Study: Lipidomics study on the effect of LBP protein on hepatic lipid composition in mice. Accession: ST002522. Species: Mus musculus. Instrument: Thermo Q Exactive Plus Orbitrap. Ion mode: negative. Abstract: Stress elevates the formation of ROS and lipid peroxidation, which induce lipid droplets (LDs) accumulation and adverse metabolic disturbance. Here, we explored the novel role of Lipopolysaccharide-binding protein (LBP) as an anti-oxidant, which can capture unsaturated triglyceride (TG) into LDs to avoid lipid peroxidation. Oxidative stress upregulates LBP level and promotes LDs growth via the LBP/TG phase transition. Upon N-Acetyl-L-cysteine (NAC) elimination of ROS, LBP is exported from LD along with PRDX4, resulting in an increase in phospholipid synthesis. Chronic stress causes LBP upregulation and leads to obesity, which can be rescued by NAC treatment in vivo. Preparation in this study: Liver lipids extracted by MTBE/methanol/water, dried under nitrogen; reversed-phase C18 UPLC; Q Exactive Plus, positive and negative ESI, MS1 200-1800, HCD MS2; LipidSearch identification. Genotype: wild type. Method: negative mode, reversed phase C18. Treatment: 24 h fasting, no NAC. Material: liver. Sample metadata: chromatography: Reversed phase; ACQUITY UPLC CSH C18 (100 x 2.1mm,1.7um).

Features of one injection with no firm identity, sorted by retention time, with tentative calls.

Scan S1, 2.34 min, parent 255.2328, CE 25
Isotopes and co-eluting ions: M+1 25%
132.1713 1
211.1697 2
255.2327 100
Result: Best ion formula, uncertain: C16H31O2-. This scan alone may not settle the call. Confidence 0.75.
Peaks: 211.1697: C13H23O2- (loss of C3H8) | 255.2327: C16H31O2- (precursor)
Candidates for C16H32O2 [M-H]-, with the chance of each: Palmitic acid, CCCCCCCCCCCCCCCC(=O)O (0.25) | something else (0.75)

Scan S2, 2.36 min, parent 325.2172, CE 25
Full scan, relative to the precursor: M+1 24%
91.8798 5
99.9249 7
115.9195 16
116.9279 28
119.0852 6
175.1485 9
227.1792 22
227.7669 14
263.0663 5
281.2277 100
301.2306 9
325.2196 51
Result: Tentative formulas, best first: C22H29O2- (score 0.42, explains 23%). Losses from the precursor: CO2 to 281.2277.

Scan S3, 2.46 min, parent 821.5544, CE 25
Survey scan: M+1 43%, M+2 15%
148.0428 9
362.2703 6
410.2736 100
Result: Best ion formula, uncertain: C46H81N2O6S2-. Likely class: Carboxylic acids and derivatives. This ion alone may not settle the call. Confidence 0.89.
Peaks: 148.0428: C5H10NO2S- | 362.2703: C22H36NO3- | 410.2736: C23H40NO3S-

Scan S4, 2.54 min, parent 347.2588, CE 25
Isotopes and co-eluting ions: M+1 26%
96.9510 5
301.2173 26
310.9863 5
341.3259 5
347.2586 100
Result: Best ion formula, uncertain: C22H35O3-. Confidence 0.54.
Peaks: 301.2173: C20H29O2- (loss of C2H6O) | 347.2586: C22H35O3- (precursor)

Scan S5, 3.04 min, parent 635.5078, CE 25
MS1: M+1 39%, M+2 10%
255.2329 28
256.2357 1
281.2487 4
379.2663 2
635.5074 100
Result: Tentative formulas, best first: C39H71O4S- (score 0.63, explains 74%). Top candidate: [M-H]- of C39H72O4S. Under C39H71O4S-: fragment formulas: 379.2663 C23H39O2S-, 281.2487 C18H33O2-, 255.2329 C16H31O2-.

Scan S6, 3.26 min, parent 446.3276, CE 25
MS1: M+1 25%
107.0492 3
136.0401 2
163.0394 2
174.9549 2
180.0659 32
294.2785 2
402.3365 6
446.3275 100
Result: [M-H]- of C27H45NO4; probably N-Stearoyl tyrosine, CCCCCCCCCCCCCCCCCC(=O)NC(Cc1ccc(O)cc1)C(=O)O or a near isomer. Likely class: Carboxylic acids and derivatives. Confidence 0.79.
Peaks: 107.0492: C7H7O- | 136.0401: C7H6NO2- | 163.0394: C9H7O3- | 180.0659: C9H10NO3- | 402.3365: C26H44NO2- (loss of CO2) | 446.3275: C27H44NO4- (precursor)
Candidates for C27H45NO4 [M-H]-, with the chance of each: N-Stearoyl tyrosine, CCCCCCCCCCCCCCCCCC(=O)NC(Cc1ccc(O)cc1)C(=O)O (0.79) | something else (0.21)

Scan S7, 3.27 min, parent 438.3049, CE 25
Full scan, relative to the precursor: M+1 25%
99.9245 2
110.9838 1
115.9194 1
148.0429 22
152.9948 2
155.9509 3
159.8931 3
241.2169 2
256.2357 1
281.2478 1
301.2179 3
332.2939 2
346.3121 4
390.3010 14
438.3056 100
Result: Likely formula C25H45NO3S ([M-H]-, ion C25H44NO3S-). Confidence 0.74.
Peaks: 148.0429: C5H10NO2S- | 241.2169: C15H29O2- | 281.2478: C18H33O2- | 301.2179: C20H29O2- | 346.3121: C23H40NO- (loss of C2H4O2S) | 390.3010: C24H40NO3- (loss of CH4S) | 438.3056: C25H44NO3S- (precursor)

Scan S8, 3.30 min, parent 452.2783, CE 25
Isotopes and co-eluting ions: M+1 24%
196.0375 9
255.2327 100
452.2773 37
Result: Probably LPE 16:0, C21H44NO7P, as [M-H]-. Confidence 0.77.
Peaks: 196.0375: C5H11NO5P- | 255.2327: C16H31O2- | 452.2773: C21H43NO7P- (precursor)

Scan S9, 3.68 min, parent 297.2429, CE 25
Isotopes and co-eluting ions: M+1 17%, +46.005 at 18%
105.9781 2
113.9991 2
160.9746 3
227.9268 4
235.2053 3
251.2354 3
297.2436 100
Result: Best ion formula, uncertain: C18H33O3-. This scan alone may not settle the call.

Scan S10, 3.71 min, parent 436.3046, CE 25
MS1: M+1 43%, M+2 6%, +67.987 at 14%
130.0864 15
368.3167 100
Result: Best ion formula, uncertain: C23H43NNaO5-. This ion alone may not settle the call. Confidence 0.50.
Peaks: 130.0864: C6H12NO2- | 368.3167: C22H42NO3- (loss of CHNaO2)

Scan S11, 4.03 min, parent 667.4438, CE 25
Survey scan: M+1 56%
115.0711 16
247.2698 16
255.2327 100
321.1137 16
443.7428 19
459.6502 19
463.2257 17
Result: Best ion formula, uncertain: C37H63O10-. Confidence 0.62.
Peaks: 255.2327: C16H31O2- | 321.1137: C20H17O4-

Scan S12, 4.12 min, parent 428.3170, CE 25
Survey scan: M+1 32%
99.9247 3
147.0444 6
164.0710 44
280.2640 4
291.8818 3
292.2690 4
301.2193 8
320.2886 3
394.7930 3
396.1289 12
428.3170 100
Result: Tentatively the lipid FA 18:1 amide of phenylalanine (C27H43NO3, [M-H]-). Confidence 0.63.
Peaks: 147.0444: C9H7O2- | 164.0710: C9H10NO2- | 280.2640: C18H34NO- | 428.3170: C27H42NO3- (precursor)

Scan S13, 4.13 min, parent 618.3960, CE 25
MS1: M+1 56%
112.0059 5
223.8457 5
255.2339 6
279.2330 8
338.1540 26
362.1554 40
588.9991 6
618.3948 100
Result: Tentative formulas, best first: C42H52NO3- (score 0.35, explains 60%).

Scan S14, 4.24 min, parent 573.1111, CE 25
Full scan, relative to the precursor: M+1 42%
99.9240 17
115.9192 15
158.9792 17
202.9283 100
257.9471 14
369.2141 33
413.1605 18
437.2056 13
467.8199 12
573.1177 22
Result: Reads as inorganic or metal-containing ion. Confidence 0.65.

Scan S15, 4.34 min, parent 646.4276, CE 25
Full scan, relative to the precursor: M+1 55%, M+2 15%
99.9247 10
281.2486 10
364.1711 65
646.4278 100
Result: Tentative formulas, best first: C44H56NO3- (score 0.36, explains 67%).

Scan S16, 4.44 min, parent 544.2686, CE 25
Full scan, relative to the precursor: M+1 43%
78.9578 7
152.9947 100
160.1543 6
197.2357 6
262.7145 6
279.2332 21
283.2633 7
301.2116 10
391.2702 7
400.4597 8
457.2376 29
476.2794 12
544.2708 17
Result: Tentatively the lipid LPS 20:4 (C26H44NO9P, [M-H]-). This scan alone may not settle the call. Confidence 0.66.
Peaks: 152.9947: C3H6O5P- | 279.2332: C18H31O2- | 283.2633: C18H35O2- | 544.2708: C26H43NO9P- (precursor)

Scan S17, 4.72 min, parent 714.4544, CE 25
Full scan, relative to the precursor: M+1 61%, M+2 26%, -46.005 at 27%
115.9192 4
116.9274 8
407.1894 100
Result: Tentative formulas, best first: C36H64N3O11- (score 0.14, explains 58%).

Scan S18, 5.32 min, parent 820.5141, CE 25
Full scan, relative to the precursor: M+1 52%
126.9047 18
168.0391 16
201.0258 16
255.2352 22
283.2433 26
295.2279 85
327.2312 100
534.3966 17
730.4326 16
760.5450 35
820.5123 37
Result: Best ion formula, uncertain: C45H75NO10P-. Likely class: Glycerophospholipids. Confidence 0.66.
Peaks: 283.2433: C21H31- | 295.2279: C18H31O3- | 327.2312: C15H36O5P- | 820.5123: C45H75NO10P- (precursor)

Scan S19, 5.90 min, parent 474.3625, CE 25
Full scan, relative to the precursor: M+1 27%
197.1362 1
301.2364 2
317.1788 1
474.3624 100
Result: Best ion formula, uncertain: C26H52NO4S-.
